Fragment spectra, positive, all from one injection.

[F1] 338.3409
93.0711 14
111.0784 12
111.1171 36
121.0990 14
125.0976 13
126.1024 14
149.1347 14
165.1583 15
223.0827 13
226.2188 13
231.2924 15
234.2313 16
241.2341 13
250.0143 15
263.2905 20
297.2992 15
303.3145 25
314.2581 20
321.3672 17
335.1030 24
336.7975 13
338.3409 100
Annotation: The ion is C22H44NO+. This scan alone may not settle the call. Much of the strong signal is not assigned to this ion. Retention time: 0.8 min.

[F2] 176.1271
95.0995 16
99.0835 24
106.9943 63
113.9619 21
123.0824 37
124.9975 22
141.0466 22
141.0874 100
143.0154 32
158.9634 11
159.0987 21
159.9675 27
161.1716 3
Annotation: The ion is C8H18NO3+. This scan alone may not settle the call. Much of the strong signal is not assigned to this ion. Retention time: 1.9 min.

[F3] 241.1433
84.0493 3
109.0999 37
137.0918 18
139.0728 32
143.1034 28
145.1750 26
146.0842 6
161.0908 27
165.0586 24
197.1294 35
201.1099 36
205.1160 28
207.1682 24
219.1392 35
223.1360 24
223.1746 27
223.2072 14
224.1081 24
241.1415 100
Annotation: Tentative composition C13H21O4+. The call may need more than this one scan. Much of the strong signal is not assigned to this ion. Retention time: 2.4 min.

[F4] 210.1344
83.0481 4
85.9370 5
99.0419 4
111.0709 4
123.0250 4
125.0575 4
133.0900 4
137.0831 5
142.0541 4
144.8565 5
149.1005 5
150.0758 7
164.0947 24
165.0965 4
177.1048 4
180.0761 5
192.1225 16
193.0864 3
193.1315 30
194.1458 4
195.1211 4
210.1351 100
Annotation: Tentatively minoxidil, N=c1nc(N2CCCCC2)cc(N)n1O (C9H15N5O, [M+H]+). Retention time: 2.5 min.

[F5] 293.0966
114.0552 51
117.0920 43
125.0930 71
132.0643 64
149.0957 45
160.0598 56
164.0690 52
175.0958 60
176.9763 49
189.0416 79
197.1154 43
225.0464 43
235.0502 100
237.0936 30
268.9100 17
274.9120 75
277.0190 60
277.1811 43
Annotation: Fragments with one fitting formula: 132.0643 C5H10NO3+, 114.0552 C5H8NO2+. Retention time: 2.5 min.

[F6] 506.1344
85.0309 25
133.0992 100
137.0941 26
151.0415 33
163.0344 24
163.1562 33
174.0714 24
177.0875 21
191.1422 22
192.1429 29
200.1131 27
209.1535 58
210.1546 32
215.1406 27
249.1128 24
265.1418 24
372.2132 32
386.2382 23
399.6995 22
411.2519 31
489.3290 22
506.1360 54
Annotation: Fragments with one fitting formula: 163.1562 C6H19N4O+. Retention time: 2.9 min.

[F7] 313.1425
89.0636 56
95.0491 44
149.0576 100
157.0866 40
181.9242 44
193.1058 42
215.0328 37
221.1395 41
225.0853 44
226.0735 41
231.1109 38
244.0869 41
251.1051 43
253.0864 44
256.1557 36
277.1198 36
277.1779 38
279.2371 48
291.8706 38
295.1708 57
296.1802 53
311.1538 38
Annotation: Tentative composition C19H21O4+. The call may need more than this one scan. Much of the strong signal is not assigned to this ion. Retention time: 3.0 min.

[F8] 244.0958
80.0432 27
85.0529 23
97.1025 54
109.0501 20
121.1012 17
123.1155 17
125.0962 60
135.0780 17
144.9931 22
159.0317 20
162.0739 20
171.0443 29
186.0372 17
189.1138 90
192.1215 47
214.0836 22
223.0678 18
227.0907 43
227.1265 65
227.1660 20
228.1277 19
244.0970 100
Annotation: Precursor loses CH2O to 214.0836. Fragments with one fitting formula: 121.1012 C9H13+, 97.1025 C7H13+. Retention time: 3.1 min.

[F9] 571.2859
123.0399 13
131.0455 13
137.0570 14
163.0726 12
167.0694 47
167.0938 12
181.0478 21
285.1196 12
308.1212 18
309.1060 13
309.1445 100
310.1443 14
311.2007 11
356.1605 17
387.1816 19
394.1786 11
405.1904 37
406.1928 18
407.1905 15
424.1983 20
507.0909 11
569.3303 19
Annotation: Ranked ion formulas (unconfirmed): C27H43N2O11+ (90% of fragment height). Retention time: 3.1 min.

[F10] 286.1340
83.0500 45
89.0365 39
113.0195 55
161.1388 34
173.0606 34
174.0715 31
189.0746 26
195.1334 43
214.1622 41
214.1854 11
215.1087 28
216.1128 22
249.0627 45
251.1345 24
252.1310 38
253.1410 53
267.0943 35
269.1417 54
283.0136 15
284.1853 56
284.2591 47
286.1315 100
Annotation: Fragments with one fitting formula: 161.1388 C6H17N4O+, 83.0500 C5H7O+. Retention time: 3.1 min.

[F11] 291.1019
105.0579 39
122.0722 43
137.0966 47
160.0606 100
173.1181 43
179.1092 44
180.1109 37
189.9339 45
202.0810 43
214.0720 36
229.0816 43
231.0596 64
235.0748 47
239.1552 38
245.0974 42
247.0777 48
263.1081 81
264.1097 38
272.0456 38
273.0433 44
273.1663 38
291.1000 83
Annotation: Precursor loses CO to 263.1081, CH2O2 to 245.0974. Retention time: 3.2 min.

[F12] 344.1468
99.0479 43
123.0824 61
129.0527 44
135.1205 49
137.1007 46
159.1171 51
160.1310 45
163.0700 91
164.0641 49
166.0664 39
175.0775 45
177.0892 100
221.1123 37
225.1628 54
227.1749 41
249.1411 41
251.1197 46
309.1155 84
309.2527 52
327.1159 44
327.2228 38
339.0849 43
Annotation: Tentative composition C19H22NO5+. This scan alone may not settle the call. Much of the strong signal is not assigned to this ion. Retention time: 3.2 min.

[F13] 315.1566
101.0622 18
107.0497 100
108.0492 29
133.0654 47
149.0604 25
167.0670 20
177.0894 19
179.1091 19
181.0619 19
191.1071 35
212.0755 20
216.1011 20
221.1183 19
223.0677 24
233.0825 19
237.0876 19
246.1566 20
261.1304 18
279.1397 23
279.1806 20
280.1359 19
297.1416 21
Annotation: The ion is C19H23O4+. This scan alone may not settle the call. Much of the strong signal is not assigned to this ion. Retention time: 3.3 min.

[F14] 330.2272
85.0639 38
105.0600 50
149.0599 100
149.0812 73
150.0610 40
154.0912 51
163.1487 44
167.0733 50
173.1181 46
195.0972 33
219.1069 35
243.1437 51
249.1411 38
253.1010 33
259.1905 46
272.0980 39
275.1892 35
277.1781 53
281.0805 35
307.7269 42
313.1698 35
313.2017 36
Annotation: Tentative composition C17H32NO5+. Much of the strong signal is not assigned to this ion. Retention time: 3.6 min.

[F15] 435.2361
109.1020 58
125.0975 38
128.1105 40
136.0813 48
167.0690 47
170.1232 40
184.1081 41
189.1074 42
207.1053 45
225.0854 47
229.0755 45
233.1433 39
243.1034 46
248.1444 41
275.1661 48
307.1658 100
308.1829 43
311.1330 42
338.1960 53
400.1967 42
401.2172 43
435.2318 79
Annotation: Precursor loses H2O + NH3 to 400.1967. Fragments with one fitting formula: 109.1020 C8H13+. Retention time: 3.7 min.

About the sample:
Organism: Homo sapiens
Acquired on: maXis
Sample metadata: clinical group: healthy; material: skin swab, Arm; time: week 6.5; treatment: common beauty products applied; method: C18 positive ESI, maXis Q-TOF
Project: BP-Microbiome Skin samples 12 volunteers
